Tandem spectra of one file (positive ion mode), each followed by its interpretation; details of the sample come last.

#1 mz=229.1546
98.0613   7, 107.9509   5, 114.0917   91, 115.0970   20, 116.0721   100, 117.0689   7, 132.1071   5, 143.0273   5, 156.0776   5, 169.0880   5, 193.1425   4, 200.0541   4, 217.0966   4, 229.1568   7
Likely formula C11H20N2O3 ([M+H]+, ion C11H21N2O3+). A better scan would help confirm this. Confidence 0.90. tR 62 s.
Assigned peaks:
229.1568 precursor
116.0721 C5H10NO2+ (C6H11NO lost)
114.0917 C6H12NO+ (C5H9NO2 lost)
98.0613 C5H8NO+ (C6H13NO2 lost)

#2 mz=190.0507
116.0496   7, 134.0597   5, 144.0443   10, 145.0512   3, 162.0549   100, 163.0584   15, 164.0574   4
Tentatively Kynurenic acid, O=C(O)c1cc(=O)c2ccccc2[nH]1 (C10H7NO3, [M+H]+). A better scan would help confirm this. Confidence 0.55. tR 74 s.
Chance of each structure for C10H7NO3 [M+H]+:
Kynurenic acid, O=C(O)c1cc(=O)c2ccccc2[nH]1 55%
8-hydroxy-2-quinolinecarboxylic acid, O=C(O)c1ccc2cccc(O)c2n1 4%
not listed 41%
Assigned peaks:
162.0549 C9H8NO2+ (CO lost)
144.0443 C9H6NO+ (CH2O2 lost)
134.0597 C8H8NO+ (C2O2 lost)
116.0496 C8H6N+ (C2H2O3 lost)

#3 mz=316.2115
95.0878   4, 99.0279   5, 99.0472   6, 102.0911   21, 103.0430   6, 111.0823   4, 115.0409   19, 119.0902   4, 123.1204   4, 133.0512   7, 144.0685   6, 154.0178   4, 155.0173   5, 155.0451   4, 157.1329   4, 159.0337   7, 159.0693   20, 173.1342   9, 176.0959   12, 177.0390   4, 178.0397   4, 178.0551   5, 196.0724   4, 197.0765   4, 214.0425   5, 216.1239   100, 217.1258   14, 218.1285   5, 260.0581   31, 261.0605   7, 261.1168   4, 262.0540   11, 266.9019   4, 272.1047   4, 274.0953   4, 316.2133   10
Likely formula C16H29NO5 ([M+H]+, ion C16H30NO5+). A better scan would help confirm this. Confidence 0.74. tR 90 s.
Chance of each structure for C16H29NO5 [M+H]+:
COC(=O)CCC(=O)OCCN1C(C)(C)CC(O)CC1(C)C 15%
C=C(CC(=O)OC)OOCCN1C(C)(C)CC(O)CC1(C)C 7%
not listed 78%
Assigned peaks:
316.2133 precursor
216.1239 C10H18NO4+ (C6H12O lost)
173.1342 C13H17+ (C3H13NO5 lost)
159.0693 C10H9NO+•
102.0911 C5H12NO+

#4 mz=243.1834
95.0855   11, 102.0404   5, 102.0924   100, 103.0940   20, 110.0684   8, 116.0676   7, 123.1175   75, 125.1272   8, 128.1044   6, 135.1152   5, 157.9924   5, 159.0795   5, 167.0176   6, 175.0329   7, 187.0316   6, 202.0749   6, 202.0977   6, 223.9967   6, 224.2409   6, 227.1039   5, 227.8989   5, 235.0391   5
Small ions: 123.1175 C9H15+, 102.0924 C5H12NO+, 95.0855 C7H11+. tR 115 s.

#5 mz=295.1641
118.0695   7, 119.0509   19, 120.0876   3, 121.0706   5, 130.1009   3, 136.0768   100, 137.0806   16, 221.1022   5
[M+H]+ of C15H22N2O4; a weak lead is H-Tyr-Ile-OH, CCC(C)C(NC(=O)C(N)Cc1ccc(O)cc1)C(=O)O or something close to it. A better scan would help confirm this. Confidence 0.53. tR 126 s.
Assigned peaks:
136.0768 C8H10NO+ (C7H13NO3 lost)

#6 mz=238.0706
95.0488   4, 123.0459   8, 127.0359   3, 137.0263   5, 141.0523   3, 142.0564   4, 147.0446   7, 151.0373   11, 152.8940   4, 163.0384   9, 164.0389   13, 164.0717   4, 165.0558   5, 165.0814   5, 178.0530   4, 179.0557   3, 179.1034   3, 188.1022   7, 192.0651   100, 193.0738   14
Likely formula C11H11NO5 ([M+H]+, ion C11H12NO5+). A better scan would help confirm this. Confidence 0.90. tR 137 s.
Assigned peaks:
193.0738 C10H11NO3+•
192.0651 C10H10NO3+ (CH2O2 lost)
165.0558 C9H9O3+ (C2H3NO2 lost)
164.0717 C9H10NO2+ (C2H2O3 lost)
147.0446 C9H7O2+ (C2H5NO3 lost)

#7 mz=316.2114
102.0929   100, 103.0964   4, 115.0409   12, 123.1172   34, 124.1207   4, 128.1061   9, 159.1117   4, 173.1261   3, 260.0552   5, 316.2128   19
Ion formula C16H30NO5+; adduct and structure open. A better scan would help confirm this. Much of the strong signal is not assigned to this ion. tR 140 s.

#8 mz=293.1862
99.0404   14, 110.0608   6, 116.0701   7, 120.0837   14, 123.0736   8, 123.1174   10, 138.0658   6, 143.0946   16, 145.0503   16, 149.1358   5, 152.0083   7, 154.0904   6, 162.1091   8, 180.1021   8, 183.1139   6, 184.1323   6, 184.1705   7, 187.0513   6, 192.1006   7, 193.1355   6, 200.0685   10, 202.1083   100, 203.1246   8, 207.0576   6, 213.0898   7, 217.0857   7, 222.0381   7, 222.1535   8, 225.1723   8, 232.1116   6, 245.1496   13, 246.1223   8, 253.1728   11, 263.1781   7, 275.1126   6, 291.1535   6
Ion formula probably C16H25N2O3+. tR 148 s.

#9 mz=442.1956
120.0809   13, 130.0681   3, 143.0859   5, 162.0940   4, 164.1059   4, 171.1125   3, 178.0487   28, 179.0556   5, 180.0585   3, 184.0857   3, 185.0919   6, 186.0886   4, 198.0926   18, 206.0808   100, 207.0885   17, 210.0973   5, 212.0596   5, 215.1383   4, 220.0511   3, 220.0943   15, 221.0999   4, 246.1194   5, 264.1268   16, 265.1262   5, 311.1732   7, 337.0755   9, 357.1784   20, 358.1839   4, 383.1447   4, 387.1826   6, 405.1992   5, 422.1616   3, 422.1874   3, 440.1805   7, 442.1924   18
Ion formula probably C23H28N3O6+. A better scan would help confirm this. Confidence 0.75. tR 158 s.
Assigned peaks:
387.1826 C22H27O6+ (CHN3 lost)
264.1268 C17H16N2O+•
220.0943 C7H14N3O5+
210.0973 C7H16NO6+
207.0885 C11H13NO3+•
206.0808 C11H12NO3+
198.0926 C13H12NO+
185.0919 C8H13N2O3+
179.0556 C6H11O6+
143.0859 C11H11+
120.0809 C8H10N+

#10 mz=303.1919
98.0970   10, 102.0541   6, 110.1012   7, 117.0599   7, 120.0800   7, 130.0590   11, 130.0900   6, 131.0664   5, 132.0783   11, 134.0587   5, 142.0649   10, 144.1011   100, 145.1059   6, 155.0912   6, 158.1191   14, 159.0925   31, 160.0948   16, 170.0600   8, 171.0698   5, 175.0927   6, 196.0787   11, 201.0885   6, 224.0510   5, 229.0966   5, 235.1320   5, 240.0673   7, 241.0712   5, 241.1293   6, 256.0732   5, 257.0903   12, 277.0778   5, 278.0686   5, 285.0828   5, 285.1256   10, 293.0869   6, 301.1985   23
Ion formula probably C14H27N2O5+. A better scan would help confirm this. tR 161 s.

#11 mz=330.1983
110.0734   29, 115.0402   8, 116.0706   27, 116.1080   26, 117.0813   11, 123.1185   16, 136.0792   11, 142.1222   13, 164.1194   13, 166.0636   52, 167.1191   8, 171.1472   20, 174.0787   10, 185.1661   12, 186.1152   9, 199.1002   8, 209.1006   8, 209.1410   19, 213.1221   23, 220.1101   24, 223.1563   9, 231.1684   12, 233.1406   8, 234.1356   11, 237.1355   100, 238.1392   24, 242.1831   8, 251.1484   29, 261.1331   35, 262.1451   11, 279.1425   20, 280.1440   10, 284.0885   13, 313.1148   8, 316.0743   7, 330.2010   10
Small ions: 167.1191 C9H15N2O+, 116.1080 C6H14NO+, 116.0706 C5H10NO2+, 115.0402 C5H7O3+. tR 162 s.

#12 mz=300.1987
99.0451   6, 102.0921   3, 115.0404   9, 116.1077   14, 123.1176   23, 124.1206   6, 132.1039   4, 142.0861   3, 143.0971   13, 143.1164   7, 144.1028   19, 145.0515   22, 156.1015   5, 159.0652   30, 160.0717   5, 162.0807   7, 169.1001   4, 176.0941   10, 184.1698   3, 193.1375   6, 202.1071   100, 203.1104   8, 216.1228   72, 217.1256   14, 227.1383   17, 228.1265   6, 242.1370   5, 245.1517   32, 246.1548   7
Small ions: 144.1028 C7H14NO2+, 123.1176 C9H15+, 99.0451 C5H7O2+. tR 167 s.

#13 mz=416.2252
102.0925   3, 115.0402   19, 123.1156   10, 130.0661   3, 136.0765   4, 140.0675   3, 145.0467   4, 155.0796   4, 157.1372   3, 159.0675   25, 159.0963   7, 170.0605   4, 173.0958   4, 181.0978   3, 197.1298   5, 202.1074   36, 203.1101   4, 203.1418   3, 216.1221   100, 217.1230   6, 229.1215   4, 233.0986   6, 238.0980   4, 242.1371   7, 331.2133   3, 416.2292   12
Ion formula C20H34NO8+; adduct and structure open. A better scan would help confirm this. tR 168 s.

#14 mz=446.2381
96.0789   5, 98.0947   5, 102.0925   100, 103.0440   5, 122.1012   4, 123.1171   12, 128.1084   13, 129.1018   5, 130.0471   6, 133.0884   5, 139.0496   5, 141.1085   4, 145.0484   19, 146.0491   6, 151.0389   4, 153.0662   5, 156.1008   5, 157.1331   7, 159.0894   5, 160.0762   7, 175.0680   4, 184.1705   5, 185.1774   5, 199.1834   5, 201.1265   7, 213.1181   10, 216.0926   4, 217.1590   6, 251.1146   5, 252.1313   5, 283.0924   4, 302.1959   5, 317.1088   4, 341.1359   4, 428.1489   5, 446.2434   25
Small ions: 128.1084 C7H14NO+, 123.1171 C9H15+, 102.0925 C5H12NO+. tR 169 s.

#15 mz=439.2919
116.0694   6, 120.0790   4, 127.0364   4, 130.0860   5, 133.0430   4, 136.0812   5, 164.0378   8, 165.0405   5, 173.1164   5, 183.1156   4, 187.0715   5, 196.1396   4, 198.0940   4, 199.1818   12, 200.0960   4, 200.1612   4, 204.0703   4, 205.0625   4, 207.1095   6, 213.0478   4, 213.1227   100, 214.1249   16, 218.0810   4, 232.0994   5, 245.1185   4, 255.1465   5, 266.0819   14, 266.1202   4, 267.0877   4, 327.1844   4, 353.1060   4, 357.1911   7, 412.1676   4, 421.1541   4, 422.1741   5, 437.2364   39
Ion formula probably C22H39N4O5+. Confidence 0.56. tR 172 s.
Chance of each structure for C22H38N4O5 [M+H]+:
CCC(C)C(N)C(=O)NC(CC(C)C)C(=O)N1CCCC1C(=O)N1CCCC1C(=O)O 30%
not listed 70%
Assigned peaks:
255.1465 C11H19N4O3+ (C11H20O2 lost)
213.1227 C10H17N2O3+
207.1095 C6H15N4O4+
199.1818 C11H23N2O+
187.0715 C7H11N2O4+
165.0405 C6H5N4O2+
130.0860 C6H12NO2+

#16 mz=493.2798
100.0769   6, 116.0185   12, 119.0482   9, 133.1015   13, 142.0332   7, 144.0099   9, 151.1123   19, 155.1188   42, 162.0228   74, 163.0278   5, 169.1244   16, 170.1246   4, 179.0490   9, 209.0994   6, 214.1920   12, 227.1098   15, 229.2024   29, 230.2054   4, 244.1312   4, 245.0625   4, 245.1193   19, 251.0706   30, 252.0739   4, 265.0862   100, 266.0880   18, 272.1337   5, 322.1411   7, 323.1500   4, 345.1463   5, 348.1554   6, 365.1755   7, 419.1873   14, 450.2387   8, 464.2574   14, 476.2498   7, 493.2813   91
Likely formula C28H36N4O4 ([M+H]+, ion C28H37N4O4+). A better scan would help confirm this. Confidence 0.86. tR 173 s.
Chance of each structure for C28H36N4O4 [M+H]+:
O=C1C2c3cc(ccc3OC2c2ccc(O)cc2)C2CC(O)=NCCCN1CCCCNCCCN2 22%
O=C1CC2NCCCNCCCCN(CCCN1)C(=O)C=Cc1ccc(O)c(c1)Oc1ccc2cc1 12%
O=C1CC2NCCCNCCCCN(CCCN1)C(=O)C1c3c(cccc32)OC1c1ccc(O)cc1 12%
not listed 54%
Assigned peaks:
493.2813 precursor
464.2574 C27H34N3O4+ (CH3N lost)
450.2387 C26H32N3O4+ (C2H5N lost)
419.1873 C24H25N3O4+•
365.1755 C23H25O4+ (C5H12N4 lost)
323.1500 C18H19N4O2+ (C10H18O2 lost)
265.0862 C17H13O3+
251.0706 C16H11O3+
245.1193 C15H17O3+
244.1312 C10H18N3O4+
229.2024 C11H25N4O+
214.1920 C11H24N3O+
179.0490 C13H7O+
155.1188 C8H15N2O+
151.1123 C10H15O+
133.1015 C10H13+
100.0769 C5H10NO+

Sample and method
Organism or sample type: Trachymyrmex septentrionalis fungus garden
MS platform: maXis
Method: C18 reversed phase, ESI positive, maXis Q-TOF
Material: fungus garden
Extract: dichloromethane:methanol 2:1
Data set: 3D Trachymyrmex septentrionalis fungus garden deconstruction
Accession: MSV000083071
